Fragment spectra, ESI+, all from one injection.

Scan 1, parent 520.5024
520.5051	14	C34H66NO2+ (precursor)
502.4946	100	C34H64NO+ loss of H2O
282.2773	3
280.2616	56	C18H34NO+
264.2665	28	C18H34N+
256.2618	5	C16H34NO+
184.0720	12
135.1159	8	C10H15+
121.1004	11	C9H13+
109.1006	5	C8H13+
107.0849	5	C8H11+
97.1006	8	C7H13+
95.0850	8	C7H11+
93.0694	7	C7H9+
Annotation: Tentatively the lipid Cer 34:1;O2 (C34H67NO3, [M+H-H2O]+). Retention time: 50.0 min.

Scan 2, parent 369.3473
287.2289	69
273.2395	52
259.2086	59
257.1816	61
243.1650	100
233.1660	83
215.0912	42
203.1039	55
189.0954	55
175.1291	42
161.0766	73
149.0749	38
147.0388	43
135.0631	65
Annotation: Composition C27H45+; not identified further. This scan alone may not settle the call. Much of the strong signal is not assigned to this ion. Retention time: 50.2 min.

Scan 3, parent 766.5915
748.6021	3
708.5371	6
707.4187	6
625.5144	100	C41H69O4+
624.5669	13	C42H74NO2+
623.5588	8
597.5258	16
185.0430	2
184.0228	13	C7H6NO5+
Annotation: Best ion formula, uncertain: C48H80NO6+. Retention time: 50.5 min.

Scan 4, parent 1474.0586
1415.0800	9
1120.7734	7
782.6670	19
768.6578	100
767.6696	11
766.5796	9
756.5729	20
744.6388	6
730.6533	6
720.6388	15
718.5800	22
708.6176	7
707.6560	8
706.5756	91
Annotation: Best ion formula, uncertain: C80H156NaO17P2+. Much of the strong signal is not assigned to this ion. Retention time: 50.7 min.

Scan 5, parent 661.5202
520.5045	15	C34H66NO2+
502.4944	88	C34H64NO+
280.2615	41	C18H34NO+
264.2666	100	C18H34N+
256.2615	5	C16H34NO+
184.0720	5	C5H15NO4P+
135.1159	7	C10H15+
121.1004	8	C9H13+
111.1159	2
109.1003	3
107.0849	3
97.1007	4	C7H13+
95.0850	6	C7H11+
93.0694	4
Annotation: Likely the lipid PE-Cer 34:1;O2 (C36H73N2O6P, [M+H]+). Retention time: 50.9 min.

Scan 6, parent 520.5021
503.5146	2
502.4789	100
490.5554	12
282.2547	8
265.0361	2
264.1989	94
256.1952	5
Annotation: Composition C34H66NO2+; not identified further. This scan alone may not settle the call. Much of the strong signal is not assigned to this ion. Retention time: 51.8 min.

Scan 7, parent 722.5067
705.6248	2
704.5576	27
663.5895	6
581.5908	3
539.5991	5
387.3313	12
362.9673	3
362.2194	100
361.2920	39
336.2823	10
185.9880	4
185.0317	12
184.0142	47	C7H7NO3P+
Annotation: Best ion formula, uncertain: C41H73NO7P+. Retention time: 51.8 min.

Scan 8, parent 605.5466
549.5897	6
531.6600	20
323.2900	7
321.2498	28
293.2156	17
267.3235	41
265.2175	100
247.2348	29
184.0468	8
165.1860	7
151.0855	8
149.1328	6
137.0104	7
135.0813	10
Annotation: Composition C39H73O4+; not identified further. This scan alone may not settle the call. Retention time: 51.8 min.

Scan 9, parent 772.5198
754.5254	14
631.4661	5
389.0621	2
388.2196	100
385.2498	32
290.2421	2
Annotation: Composition C45H75NO7P+; not identified further. This scan alone may not settle the call. Retention time: 51.9 min.

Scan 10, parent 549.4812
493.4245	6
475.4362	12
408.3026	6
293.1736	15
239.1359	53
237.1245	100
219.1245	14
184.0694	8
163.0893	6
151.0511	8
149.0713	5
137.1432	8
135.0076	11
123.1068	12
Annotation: Composition C35H65O4+; not identified further. This scan alone may not settle the call. Retention time: 52.4 min.

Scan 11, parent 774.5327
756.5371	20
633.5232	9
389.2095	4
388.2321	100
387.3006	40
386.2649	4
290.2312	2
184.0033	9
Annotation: Composition C45H77NO7P+; not identified further. This scan alone may not settle the call. Retention time: 53.2 min.

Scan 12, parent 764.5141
623.4976	100
354.2760	9	C24H36NO+
313.2708	15	C19H37O3+
239.2346	9	C16H31O+
184.0717	97	C5H15NO4P+
145.0999	9	C11H13+
131.0846	13	C10H11+
119.0847	11	C9H11+
117.0690	9	C9H9+
109.1004	14	C8H13+
105.0691	11	C8H9+
95.0849	20	C7H11+
93.0692	13	C7H9+
91.0536	14	C7H7+
Annotation: Composition C43H75NO8P+; not identified further. Class: Glycerophospholipids. Retention time: 53.3 min.

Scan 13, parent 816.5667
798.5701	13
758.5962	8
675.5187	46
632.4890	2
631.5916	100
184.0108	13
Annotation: Best ion formula, uncertain: C44H83NO10P+. Class: Glycerophospholipids. Retention time: 53.4 min.

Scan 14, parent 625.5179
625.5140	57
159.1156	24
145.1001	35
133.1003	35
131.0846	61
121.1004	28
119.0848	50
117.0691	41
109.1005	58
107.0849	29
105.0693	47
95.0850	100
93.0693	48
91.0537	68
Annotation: Fragments with one fitting formula: 159.1156 C12H15+, 145.1001 C11H13+, 133.1003 C10H13+, 131.0846 C10H11+, 121.1004 C9H13+, 119.0848 C9H11+, 117.0691 C9H9+, 109.1005 C8H13+, 107.0849 C8H11+, 105.0693 C8H9+, 95.0850 C7H11+, 93.0693 C7H9+, 91.0537 C7H7+. Possible markers: 91.0537 (benzyl or tropylium). Retention time: 53.4 min.

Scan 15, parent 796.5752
778.5869	3
764.5692	7
753.4448	5
737.4319	9
655.5792	20
627.5483	11
184.0277	100	C8H9O3P+•
Annotation: Best ion formula, uncertain: C45H83NO8P+. This scan alone may not settle the call. Retention time: 53.5 min.

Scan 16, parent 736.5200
718.4935	32
595.5425	6	C41H71O2+
390.2801	2
387.2208	44
376.2089	100
373.1605	4
364.1833	7
361.2279	27
350.1778	89
252.2241	4
186.0434	2
185.0547	3
184.0054	17
Annotation: Composition C42H75NO7P+; not identified further. Class: Glycerophospholipids. This scan alone may not settle the call. Retention time: 53.8 min.

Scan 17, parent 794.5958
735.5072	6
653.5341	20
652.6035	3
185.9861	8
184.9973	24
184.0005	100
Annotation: Best ion formula, uncertain: C46H85NO7P+. This scan alone may not settle the call. Retention time: 54.0 min.

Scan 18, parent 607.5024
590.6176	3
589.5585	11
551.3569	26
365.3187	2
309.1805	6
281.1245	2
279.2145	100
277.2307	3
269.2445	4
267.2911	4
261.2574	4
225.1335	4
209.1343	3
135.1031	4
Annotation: Best ion formula, uncertain: C41H67O3+. Much of the strong signal is not assigned to this ion. Retention time: 54.3 min.

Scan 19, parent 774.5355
756.5177	13
633.5206	5	C43H69O3+
391.0838	2
390.2184	100	C29H28N+
388.2990	6
385.2759	31
292.3215	2
Annotation: Tentatively the lipid PE O-40:8 (C45H76NO7P, [M+H]+). Retention time: 54.5 min.

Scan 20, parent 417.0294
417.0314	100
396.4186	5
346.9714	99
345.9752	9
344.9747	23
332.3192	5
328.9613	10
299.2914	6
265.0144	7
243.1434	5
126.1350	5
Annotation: Likely inorganic or metal-containing ion. Retention time: 54.5 min.

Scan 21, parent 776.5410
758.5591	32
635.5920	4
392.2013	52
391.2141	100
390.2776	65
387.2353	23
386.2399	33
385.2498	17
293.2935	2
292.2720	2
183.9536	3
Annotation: Best ion formula, uncertain: C45H77NO7P+. What was isolated is the M+2 isotope of that ion. Retention time: 54.6 min.

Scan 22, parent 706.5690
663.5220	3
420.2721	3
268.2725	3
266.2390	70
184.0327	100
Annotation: Best ion formula, uncertain: C39H81NO7P+. This scan alone may not settle the call. Retention time: 55.1 min.

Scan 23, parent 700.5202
682.5367	13
559.5889	2
390.2743	6	C20H41NO4P+
388.2629	18
364.8869	5
364.2291	100
337.2666	29
313.2753	2
237.0675	3
Annotation: Composition C39H75NO7P+; not identified further. Class: Glycerophospholipids. This scan alone may not settle the call. Retention time: 55.2 min.

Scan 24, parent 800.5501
416.2887	41	C22H43NO4P+
385.2707	100	C25H37O3+
318.3131	65	C22H40N+
184.0719	82	C5H15NO4P+
133.1003	36	C10H13+
131.0846	48	C10H11+
121.1003	30	C9H13+
119.0847	50	C9H11+
117.0691	31	C9H9+
107.0848	35	C8H11+
105.0692	53	C8H9+
95.0849	42	C7H11+
93.0692	66	C7H9+
91.0536	76	C7H7+
Annotation: Best ion formula, uncertain: C47H79NO7P+. Retention time: 55.3 min.

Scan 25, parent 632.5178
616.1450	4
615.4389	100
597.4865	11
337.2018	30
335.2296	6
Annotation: Composition C39H70NO5+; not identified further. This scan alone may not settle the call. Much of the strong signal is not assigned to this ion. Retention time: 55.4 min.

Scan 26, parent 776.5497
758.5084	22
635.5132	10	C39H72O4P+
391.3232	2
390.2189	100	C29H28N+
389.2895	16	C24H39NO3+•
388.2415	40
387.2926	37
184.0035	7
Annotation: Best ion formula, uncertain: C45H79NO7P+. Class: Glycerophospholipids. Retention time: 55.5 min.

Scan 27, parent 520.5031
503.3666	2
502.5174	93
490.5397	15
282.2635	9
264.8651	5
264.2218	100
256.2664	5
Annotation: Composition C34H66NO2+; not identified further. This scan alone may not settle the call. Much of the strong signal is not assigned to this ion. Retention time: 55.5 min.

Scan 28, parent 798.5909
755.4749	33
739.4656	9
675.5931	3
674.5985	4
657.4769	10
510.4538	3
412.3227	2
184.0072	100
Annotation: Best ion formula, uncertain: C45H85NO8P+. This scan alone may not settle the call. Retention time: 55.6 min.

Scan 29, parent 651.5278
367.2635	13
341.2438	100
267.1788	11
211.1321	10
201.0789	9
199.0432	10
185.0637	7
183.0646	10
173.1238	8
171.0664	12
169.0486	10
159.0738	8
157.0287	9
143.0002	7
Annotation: Composition C43H71O4+; not identified further. This scan alone may not settle the call. Much of the strong signal is not assigned to this ion. Retention time: 55.8 min.

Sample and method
Organism: Mus musculus
Method: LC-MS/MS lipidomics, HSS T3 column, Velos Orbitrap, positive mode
Strain: C57BL/6J
Material: lung
Title: Lipidomics reveals dramatic lipid compositional changes in the maturing postnatal lung
MassIVE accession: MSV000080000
